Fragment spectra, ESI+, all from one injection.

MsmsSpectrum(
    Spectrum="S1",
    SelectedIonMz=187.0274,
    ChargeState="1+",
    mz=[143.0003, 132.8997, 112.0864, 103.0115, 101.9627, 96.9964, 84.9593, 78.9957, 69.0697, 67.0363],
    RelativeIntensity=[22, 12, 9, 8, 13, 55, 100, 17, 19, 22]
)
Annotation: Not annotated. tR 3.1 min.

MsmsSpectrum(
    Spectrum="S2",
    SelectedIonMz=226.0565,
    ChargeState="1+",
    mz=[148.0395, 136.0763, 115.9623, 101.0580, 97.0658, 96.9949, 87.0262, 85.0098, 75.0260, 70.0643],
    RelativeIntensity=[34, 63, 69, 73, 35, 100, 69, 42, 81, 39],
    assignment=["", "", "C3H2NS2+", "", "", "CH5O3S+", "C4H7S+", "C4H5S+", "C3H7S+", "C4H8N+"]
)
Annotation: Tentative composition C7H16NO3S2+. (p = 0.64). tR 3.2 min.
Chance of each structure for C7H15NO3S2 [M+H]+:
- 2-amino-5-(2-hydroxyethyldisulfanyl)pentanoic acid, NC(CCCSSCCO)C(=O)O: 12%
- 2-amino-3-(2-hydroxyethyldisulfanyl)-3-methylbutanoic acid, CC(C)(SSCCO)C(N)C(=O)O: 3%
- other: 85%

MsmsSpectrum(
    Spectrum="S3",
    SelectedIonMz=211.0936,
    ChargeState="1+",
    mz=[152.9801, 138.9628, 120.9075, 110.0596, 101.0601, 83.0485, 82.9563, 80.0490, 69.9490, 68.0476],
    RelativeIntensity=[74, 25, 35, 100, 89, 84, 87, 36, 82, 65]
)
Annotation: Small ions: 101.0601 C5H9O2+, 80.0490 C5H6N+. tR 3.4 min.

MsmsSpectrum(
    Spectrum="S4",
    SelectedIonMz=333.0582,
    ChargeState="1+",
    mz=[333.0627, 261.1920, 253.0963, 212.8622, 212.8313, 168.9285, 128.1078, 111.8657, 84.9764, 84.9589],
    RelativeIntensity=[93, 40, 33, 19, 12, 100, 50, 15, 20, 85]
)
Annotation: Reads as inorganic or metal-containing ion. (p = 0.65). tR 3.5 min.

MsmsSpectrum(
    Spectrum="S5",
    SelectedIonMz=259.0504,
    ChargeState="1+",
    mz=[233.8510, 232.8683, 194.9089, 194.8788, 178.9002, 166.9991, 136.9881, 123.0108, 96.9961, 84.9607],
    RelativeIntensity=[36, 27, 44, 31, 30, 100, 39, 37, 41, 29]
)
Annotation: Reads as inorganic or metal-containing ion. (p = 0.65). tR 3.8 min.

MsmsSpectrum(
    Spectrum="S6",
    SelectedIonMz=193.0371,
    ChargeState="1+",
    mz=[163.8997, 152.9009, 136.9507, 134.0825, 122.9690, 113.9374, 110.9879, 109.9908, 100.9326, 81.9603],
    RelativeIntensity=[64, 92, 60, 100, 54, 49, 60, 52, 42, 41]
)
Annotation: Reads as inorganic or metal-containing ion. (p = 0.65). tR 3.8 min.

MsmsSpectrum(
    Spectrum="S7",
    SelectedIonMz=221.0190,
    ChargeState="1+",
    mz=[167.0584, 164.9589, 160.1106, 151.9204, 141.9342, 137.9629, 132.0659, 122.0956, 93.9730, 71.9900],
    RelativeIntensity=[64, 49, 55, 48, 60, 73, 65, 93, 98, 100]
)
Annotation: No annotation. tR 4.0 min.

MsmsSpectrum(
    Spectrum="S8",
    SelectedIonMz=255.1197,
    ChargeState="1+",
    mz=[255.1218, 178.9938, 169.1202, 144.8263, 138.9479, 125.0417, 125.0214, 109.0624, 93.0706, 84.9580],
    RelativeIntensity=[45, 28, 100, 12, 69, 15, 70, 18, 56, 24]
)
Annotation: Precursor loses C3H2O3 to 169.1202, C6H10O4 to 109.0624. Small ions: 93.0706 C7H9+. tR 4.0 min.

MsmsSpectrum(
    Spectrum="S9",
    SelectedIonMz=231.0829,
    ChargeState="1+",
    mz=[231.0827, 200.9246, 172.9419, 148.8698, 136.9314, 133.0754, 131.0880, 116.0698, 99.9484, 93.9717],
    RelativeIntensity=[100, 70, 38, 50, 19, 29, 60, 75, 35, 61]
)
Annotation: Small ions: 133.0754 C8H9N2+. tR 4.1 min.

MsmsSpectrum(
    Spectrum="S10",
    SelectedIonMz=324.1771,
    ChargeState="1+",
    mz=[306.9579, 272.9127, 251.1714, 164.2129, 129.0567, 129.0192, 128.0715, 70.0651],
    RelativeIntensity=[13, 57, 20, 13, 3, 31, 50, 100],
    assignment=["", "", "", "", "", "", "", "C4H8N+"]
)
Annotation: C15H27NNaO5+; most likely C15H27NO5 as [M+Na]+. No structure assigned. This ion alone may not settle the call. (p = 0.73). tR 4.3 min.

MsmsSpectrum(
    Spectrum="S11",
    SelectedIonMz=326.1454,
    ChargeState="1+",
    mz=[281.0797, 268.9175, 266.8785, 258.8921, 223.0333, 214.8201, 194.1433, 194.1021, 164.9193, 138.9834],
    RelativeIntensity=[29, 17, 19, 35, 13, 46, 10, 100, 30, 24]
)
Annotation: Tentative composition C13H20N5O5+. This scan alone may not settle the call. Some main peaks are unassigned, so the spectrum may be mixed. tR 4.5 min.

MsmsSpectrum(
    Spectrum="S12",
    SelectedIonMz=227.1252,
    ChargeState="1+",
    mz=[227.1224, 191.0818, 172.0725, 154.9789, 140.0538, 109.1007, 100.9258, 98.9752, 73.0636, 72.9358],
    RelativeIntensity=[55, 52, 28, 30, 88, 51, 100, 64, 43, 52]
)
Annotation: No confident match or formula. tR 4.7 min.

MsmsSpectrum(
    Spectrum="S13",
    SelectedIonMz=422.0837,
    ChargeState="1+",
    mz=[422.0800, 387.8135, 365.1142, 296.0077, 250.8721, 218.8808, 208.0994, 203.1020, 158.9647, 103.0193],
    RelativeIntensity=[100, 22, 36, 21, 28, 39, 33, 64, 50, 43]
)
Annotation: Tentative formulas, best first: C18H20N3O5S2+ 0.15. tR 4.8 min.

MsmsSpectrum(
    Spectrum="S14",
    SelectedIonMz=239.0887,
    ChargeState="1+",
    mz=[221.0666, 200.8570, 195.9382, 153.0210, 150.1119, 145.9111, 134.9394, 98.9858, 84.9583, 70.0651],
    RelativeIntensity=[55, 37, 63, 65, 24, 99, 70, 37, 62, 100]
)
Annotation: Small ions: 150.1119 C6H16NO3+, 70.0651 C4H8N+. Often a marker: 70.0651 (proline immonium); isomers are possible. tR 4.9 min.

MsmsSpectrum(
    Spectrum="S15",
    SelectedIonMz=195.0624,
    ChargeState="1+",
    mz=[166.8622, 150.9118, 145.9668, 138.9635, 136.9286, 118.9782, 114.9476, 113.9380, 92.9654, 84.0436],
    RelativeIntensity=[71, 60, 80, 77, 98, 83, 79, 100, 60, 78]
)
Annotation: Small ions: 84.0436 C4H6NO+. Often a marker: 84.0436 (glutamate or glutamine fragment); isomers are possible. tR 4.9 min.

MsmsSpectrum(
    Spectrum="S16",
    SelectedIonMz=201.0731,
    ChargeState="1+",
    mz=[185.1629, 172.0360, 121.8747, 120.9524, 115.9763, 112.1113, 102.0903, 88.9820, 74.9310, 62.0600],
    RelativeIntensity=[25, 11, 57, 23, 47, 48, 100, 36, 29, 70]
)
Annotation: Small ions: 62.0600 C2H8NO+. tR 5.1 min.

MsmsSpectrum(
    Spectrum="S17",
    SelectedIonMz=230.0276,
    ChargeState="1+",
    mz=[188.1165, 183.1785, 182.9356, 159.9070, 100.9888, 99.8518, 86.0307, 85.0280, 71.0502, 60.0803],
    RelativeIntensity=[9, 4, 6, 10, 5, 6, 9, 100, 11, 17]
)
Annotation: Small ions: 85.0280 C4H5O2+. Often a marker: 85.0280 (the acylcarnitine marker); isomers are possible. tR 5.2 min.

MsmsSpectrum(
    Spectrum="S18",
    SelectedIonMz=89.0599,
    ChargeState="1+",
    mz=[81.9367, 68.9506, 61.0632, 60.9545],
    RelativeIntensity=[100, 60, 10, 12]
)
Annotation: Tentative composition C4H9O2+. Some main peaks are unassigned, so the spectrum may be mixed. tR 5.3 min.

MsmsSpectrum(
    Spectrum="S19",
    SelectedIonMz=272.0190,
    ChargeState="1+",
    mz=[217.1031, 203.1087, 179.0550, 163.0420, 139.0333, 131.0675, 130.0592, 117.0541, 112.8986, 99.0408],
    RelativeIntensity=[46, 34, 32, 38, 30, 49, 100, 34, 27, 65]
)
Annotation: No annotation. tR 5.3 min.

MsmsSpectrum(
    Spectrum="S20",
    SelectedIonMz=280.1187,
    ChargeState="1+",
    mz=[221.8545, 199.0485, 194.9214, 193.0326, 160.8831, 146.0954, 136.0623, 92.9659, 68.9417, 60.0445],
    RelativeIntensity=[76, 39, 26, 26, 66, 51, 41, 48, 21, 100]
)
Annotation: Small ions: 146.0954 C10H12N+, 60.0445 C2H6NO+. tR 5.5 min.

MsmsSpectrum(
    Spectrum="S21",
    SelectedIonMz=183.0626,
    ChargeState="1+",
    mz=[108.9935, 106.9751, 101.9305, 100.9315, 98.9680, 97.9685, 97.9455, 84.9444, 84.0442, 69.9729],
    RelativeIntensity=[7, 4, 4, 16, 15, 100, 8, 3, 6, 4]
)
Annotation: Reads as inorganic or metal-containing ion. (p = 0.80). tR 5.7 min.

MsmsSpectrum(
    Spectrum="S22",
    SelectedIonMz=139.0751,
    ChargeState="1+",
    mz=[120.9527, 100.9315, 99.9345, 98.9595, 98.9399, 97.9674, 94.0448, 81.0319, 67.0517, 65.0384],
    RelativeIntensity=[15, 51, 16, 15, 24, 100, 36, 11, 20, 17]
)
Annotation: Tentative composition C8H11O2+. Some main peaks are unassigned, so the spectrum may be mixed. tR 5.7 min.

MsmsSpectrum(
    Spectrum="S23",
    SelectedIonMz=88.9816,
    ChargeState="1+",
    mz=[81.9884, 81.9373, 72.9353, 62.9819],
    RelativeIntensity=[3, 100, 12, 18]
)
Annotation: Reads as inorganic or metal-containing ion. (p = 0.80). tR 5.8 min.

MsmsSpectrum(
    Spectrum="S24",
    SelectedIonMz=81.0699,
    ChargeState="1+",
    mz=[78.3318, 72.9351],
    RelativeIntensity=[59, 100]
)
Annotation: Tentative composition C6H9+. May be an in-source fragment. Some main peaks are unassigned, so the spectrum may be mixed. tR 5.8 min.

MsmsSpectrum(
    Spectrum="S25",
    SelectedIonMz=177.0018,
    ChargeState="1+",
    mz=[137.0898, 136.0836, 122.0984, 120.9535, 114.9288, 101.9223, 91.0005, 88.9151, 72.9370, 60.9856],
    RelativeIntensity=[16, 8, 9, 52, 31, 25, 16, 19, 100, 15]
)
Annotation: Reads as inorganic or metal-containing ion. (p = 0.65). tR 5.9 min.

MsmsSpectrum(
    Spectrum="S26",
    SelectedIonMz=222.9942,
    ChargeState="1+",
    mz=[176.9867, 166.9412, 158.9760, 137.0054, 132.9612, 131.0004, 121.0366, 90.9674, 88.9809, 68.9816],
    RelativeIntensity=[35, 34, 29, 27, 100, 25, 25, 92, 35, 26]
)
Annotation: Reads as inorganic or metal-containing ion. (p = 0.65). tR 5.9 min.

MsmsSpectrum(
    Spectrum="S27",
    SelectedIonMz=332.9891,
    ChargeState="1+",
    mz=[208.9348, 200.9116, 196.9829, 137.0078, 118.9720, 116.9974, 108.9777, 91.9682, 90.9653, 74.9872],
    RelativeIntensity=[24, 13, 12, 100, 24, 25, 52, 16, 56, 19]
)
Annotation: Reads as inorganic or metal-containing ion. (p = 0.65). tR 6.0 min.

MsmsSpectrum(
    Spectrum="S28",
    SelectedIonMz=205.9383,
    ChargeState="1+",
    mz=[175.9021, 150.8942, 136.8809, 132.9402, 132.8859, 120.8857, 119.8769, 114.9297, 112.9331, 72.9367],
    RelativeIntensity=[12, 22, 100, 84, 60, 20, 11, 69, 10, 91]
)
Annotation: Reads as inorganic or metal-containing ion. (p = 0.80). tR 6.0 min.

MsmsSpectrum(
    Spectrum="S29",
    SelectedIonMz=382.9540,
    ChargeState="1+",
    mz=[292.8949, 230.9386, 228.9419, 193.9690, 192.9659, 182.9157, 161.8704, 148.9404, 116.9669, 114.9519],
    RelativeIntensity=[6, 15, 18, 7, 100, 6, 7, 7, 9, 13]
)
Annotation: Reads as inorganic or metal-containing ion. (p = 0.65). tR 6.0 min.

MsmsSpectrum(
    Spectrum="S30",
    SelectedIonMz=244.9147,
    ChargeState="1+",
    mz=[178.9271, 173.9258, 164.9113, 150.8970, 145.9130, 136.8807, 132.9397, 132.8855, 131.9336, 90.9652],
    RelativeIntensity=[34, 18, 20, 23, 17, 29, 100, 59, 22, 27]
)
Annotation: Reads as inorganic or metal-containing ion. (p = 0.65). tR 6.0 min.

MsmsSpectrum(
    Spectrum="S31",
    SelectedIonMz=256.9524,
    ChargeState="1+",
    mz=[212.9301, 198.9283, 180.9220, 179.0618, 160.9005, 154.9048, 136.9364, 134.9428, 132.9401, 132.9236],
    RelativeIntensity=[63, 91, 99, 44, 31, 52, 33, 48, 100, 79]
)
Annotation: Reads as inorganic or metal-containing ion. (p = 0.65). tR 6.1 min.

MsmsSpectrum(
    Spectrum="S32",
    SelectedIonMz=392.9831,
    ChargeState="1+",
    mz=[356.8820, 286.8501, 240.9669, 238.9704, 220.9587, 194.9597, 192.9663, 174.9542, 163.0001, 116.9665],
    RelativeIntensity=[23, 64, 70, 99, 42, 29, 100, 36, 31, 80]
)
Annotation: Reads as inorganic or metal-containing ion. (p = 0.65). tR 6.1 min.

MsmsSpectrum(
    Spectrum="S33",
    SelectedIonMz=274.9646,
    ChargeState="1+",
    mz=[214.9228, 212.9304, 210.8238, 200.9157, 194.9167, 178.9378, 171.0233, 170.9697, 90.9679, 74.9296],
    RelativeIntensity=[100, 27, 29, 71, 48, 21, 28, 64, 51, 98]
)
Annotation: Reads as inorganic or metal-containing ion. (p = 0.65). tR 6.1 min.

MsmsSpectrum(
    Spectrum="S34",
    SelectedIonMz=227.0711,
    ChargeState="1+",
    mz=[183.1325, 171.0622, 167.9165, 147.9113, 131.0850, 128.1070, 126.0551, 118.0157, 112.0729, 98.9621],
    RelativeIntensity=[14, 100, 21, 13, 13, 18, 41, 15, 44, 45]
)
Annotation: Unknown. tR 6.2 min.

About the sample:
Source: Homo sapiens
Acquired on: 6540 Q-TOF LC/MS
Material: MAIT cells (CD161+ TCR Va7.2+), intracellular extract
Time: 16 h
Treatment: anti-CD3/CD28 antibodies
Dataset: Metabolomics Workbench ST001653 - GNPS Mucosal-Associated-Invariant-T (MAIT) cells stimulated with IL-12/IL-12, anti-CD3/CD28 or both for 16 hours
